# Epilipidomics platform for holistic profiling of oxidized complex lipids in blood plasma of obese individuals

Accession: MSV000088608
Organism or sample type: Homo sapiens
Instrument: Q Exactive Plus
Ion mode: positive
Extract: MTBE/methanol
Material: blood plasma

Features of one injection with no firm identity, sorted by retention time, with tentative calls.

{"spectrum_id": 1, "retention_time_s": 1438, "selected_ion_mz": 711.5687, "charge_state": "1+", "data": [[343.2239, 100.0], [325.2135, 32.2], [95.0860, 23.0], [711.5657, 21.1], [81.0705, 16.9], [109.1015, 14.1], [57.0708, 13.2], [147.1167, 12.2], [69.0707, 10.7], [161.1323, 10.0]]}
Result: Tentative composition C47H76NaO3+.

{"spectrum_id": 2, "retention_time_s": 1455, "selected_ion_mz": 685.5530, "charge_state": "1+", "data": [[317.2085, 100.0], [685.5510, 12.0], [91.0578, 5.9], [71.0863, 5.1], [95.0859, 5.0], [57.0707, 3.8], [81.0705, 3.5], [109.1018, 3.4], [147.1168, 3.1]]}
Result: Tentative composition C45H74NaO3+.

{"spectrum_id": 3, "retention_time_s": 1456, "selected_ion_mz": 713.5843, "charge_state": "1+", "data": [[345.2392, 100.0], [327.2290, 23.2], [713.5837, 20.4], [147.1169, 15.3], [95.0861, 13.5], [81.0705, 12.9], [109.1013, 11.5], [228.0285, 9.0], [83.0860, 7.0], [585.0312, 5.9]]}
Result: Fragments with one fitting formula: 109.1013 C8H13+, 95.0861 C7H11+, 83.0860 C6H11+, 81.0705 C6H9+. No formula scored well. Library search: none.

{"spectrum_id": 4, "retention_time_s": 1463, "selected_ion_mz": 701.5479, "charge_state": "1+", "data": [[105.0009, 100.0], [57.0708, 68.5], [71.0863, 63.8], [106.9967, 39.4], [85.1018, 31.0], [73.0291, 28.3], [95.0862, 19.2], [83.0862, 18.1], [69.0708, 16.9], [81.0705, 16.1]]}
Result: Fragments with one fitting formula: 95.0862 C7H11+, 85.1018 C6H13+, 83.0862 C6H11+, 81.0705 C6H9+, 73.0291 C3H5O2+, 71.0863 C5H11+. No formula scored well. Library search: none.

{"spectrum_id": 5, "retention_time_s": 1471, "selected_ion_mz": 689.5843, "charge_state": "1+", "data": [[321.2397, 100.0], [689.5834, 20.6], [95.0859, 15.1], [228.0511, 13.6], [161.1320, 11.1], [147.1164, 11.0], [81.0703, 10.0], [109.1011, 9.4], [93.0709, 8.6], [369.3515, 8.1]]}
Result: Tentative composition C45H78NaO3+.

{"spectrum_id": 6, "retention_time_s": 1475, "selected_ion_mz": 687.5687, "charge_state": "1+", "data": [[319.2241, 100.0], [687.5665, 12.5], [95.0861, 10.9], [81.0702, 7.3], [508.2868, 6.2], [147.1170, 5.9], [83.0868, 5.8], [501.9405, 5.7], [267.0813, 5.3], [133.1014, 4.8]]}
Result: Tentative composition C45H76NaO3+.

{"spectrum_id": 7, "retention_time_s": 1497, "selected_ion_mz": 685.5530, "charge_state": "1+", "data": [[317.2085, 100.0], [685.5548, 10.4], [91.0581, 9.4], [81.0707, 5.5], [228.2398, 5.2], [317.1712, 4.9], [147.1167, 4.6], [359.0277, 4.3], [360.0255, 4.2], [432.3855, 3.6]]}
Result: Composition C45H74NaO3+; not identified further.

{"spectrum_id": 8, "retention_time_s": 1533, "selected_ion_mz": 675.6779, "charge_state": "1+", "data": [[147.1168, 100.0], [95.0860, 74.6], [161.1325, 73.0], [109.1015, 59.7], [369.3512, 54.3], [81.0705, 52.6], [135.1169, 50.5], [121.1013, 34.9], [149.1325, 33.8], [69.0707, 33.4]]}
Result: Fragments with one fitting formula: 135.1169 C10H15+, 121.1013 C9H13+, 109.1015 C8H13+, 95.0860 C7H11+, 81.0705 C6H9+. No formula scored well. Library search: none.
